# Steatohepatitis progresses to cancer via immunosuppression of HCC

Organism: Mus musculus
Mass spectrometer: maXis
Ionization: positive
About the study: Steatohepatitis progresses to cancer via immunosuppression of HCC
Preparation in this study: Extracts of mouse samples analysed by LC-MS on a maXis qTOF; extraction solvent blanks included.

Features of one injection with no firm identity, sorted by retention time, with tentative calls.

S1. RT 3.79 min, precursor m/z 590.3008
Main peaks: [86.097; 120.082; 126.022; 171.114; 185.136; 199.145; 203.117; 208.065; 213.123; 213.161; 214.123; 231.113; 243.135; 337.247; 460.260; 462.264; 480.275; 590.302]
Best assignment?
Likely formula C29H43N5O6S ([M+H]+, ion C29H44N5O6S+). Class: Polypeptides. A better scan would help confirm this. (p = 0.89)

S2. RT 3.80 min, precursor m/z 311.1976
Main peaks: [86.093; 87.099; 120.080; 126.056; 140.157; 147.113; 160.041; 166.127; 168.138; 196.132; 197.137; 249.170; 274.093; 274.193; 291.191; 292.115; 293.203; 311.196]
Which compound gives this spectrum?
Tentative composition C16H27N2O4+. A better scan would help confirm this.

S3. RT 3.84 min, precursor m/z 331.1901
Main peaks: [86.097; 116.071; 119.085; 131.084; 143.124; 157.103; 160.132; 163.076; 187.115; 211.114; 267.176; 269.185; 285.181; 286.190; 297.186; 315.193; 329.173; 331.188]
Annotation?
Losses from the precursor: CH2O2 + H2O to 267.176. By mass alone: 119.085 C9H11+, 116.071 C5H10NO2+.

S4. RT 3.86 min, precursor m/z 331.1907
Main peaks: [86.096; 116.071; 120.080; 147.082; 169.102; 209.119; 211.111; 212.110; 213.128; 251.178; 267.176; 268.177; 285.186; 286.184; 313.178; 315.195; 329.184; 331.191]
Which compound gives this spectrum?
Losses from the precursor: CH2O2 to 285.186, CH2O2 + H2O to 267.176. By mass alone: 120.080 C8H10N+, 116.071 C5H10NO2+, 86.096 C5H12N+. Often a marker: 86.096 (leucine or isoleucine immonium); isomers are possible.

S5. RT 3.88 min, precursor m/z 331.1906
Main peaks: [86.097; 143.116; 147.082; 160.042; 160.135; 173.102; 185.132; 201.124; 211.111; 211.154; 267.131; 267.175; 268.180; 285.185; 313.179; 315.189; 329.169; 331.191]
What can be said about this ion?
Losses from the precursor: CH2O2 to 285.185, CH2O2 + H2O to 267.175, C6H10O4 to 185.132. By mass alone: 86.097 C5H12N+. Often a marker: 86.097 (leucine or isoleucine immonium); isomers are possible.

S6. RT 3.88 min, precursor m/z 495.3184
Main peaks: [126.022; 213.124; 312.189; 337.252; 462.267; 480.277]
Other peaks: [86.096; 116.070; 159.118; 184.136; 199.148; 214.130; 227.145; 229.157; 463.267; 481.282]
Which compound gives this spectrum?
Tentative composition C25H43N4O6+. (p = 0.62)

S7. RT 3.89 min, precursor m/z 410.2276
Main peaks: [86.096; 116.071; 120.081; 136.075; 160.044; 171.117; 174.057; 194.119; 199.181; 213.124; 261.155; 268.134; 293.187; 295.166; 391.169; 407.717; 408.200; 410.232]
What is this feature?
By mass alone: 171.117 C13H15+, 120.081 C8H10N+, 116.071 C5H10NO2+, 86.096 C5H12N+. Often a marker: 120.081 (phenylalanine immonium), 86.096 (leucine or isoleucine immonium); isomers are possible. Formula candidates: C20H32N3O6+ (68% of fragment height).

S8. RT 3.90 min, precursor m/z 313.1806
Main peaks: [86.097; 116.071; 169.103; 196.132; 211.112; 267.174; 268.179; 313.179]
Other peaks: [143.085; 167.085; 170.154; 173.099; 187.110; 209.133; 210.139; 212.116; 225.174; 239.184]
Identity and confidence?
By mass alone: 143.085 C11H11+.

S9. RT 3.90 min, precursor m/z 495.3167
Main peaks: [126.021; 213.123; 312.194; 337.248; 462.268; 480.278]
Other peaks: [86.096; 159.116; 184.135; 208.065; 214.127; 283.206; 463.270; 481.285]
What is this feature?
Peaks explained: 337.248 C19H33N2O3+, 283.206 C20H27O+, 213.123 C10H17N2O3+, 86.096 C5H12N+. Tentative composition C25H43N4O6+. (p = 0.62)

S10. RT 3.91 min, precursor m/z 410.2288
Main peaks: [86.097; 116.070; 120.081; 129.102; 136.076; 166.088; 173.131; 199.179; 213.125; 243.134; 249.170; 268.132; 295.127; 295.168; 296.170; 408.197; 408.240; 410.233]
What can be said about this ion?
Likely formula C20H31N3O6 ([M+H]+, ion C20H32N3O6+). A better scan would help confirm this. (p = 0.70).
Ranked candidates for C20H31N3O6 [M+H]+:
CC(C)(C)OC(=O)N1CCCC1C(=O)N1CCCC1C(=O)N1CCCC1C(=O)O, p=24%
O=CN(O)CC(CC1CCCC1)C(=O)N1CCCC1C(=O)NC(=O)OC1CCC1, p=7%
not listed, p=69%

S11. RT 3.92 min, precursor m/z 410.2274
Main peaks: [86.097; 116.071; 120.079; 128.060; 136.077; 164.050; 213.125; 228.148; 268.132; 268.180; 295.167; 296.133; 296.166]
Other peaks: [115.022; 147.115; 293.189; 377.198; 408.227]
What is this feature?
Tentative composition C20H32N3O6+. A better scan would help confirm this. (p = 0.72).
Ranked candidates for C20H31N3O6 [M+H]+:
CC(C)(C)OC(=O)N1CCCC1C(=O)N1CCCC1C(=O)N1CCCC1C(=O)O, p=24%
O=CN(O)CC(CC1CCCC1)C(=O)N1CCCC1C(=O)NC(=O)OC1CCC1, p=7%
not listed, p=69%

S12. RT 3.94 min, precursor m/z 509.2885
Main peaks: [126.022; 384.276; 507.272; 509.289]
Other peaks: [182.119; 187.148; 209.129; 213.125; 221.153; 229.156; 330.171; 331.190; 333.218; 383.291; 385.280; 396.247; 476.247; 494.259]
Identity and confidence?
Likely formula C23H44N2O8S ([M+H]+, ion C23H45N2O8S+). A better scan would help confirm this. (p = 0.81).
Ranked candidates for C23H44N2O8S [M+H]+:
C[N+](C)(C)CC(CC(=O)[O-])OC(=O)CCCCCCCCCCCCC(=O)NCCS(=O)(=O)O (in silico), p=18%
not listed, p=82%

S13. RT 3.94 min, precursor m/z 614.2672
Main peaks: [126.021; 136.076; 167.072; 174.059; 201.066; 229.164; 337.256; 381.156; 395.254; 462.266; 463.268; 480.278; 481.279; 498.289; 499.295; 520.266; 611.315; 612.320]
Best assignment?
Tentative composition C26H48NO11S2+. This ion alone may not settle the call. (p = 0.67)

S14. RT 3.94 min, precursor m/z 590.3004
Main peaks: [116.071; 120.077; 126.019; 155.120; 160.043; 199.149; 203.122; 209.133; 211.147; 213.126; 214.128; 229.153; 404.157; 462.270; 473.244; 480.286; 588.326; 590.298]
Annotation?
Likely formula C29H43N5O6S ([M+H]+, ion C29H44N5O6S+). Class: Polypeptides. A better scan would help confirm this. (p = 0.92)

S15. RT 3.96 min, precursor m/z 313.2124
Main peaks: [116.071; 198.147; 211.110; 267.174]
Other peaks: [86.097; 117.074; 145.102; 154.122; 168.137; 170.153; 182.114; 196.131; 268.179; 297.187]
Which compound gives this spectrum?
Likely formula C16H28N2O4 ([M+H]+, ion C16H29N2O4+). A better scan would help confirm this. (p = 0.84)
